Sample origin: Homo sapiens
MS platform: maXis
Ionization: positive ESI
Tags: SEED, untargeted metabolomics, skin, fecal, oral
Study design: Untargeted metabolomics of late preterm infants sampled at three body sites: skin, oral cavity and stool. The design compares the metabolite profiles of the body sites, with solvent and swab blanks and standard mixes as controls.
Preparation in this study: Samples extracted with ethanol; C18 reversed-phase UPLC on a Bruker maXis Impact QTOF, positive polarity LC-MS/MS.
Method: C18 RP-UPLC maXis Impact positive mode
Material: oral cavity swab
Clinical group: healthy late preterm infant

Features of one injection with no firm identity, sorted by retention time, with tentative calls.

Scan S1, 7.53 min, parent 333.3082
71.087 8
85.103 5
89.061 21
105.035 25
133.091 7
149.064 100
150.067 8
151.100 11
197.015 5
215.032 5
By mass alone: 89.061 C4H9O2+, 71.087 C5H11+. No formula scored well. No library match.

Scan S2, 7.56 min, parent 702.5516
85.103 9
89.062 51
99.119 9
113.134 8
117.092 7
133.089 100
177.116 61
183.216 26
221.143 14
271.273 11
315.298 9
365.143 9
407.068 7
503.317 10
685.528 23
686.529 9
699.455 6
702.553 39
Neutral losses: NH3 to 685.528. By mass alone: 113.134 C8H17+, 89.062 C4H9O2+. No formula scored well. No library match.

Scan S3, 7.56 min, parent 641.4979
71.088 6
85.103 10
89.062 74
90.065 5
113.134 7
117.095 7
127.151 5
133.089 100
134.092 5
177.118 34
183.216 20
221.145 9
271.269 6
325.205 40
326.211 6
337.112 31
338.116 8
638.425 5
By mass alone: 113.134 C8H17+, 85.103 C6H13+. No formula scored well. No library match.

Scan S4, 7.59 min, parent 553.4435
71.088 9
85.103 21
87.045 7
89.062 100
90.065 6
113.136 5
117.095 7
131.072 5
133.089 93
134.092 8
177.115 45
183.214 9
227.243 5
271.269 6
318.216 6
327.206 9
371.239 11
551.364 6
By mass alone: 87.045 C4H7O2+, 85.103 C6H13+. No formula scored well. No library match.

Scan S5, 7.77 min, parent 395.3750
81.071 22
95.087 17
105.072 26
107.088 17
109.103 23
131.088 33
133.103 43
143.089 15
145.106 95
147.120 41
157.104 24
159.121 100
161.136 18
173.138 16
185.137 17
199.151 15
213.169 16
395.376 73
By mass alone: 95.087 C7H11+, 81.071 C6H9+. No formula scored well. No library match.

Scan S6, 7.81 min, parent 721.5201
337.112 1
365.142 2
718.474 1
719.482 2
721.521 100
Ion formula probably C40H74NaO9+. This ion alone may not settle the call.

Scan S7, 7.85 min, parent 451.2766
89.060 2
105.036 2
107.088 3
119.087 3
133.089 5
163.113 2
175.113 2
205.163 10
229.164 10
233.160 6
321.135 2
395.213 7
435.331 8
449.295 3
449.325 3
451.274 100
Neutral losses: C4H8 to 395.213. By mass alone: 89.060 C4H9O2+. No formula scored well. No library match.

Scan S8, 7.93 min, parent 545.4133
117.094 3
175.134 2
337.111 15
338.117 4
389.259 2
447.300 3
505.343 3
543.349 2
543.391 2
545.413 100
Ion formula probably C32H58NaO5+. This ion alone may not settle the call.
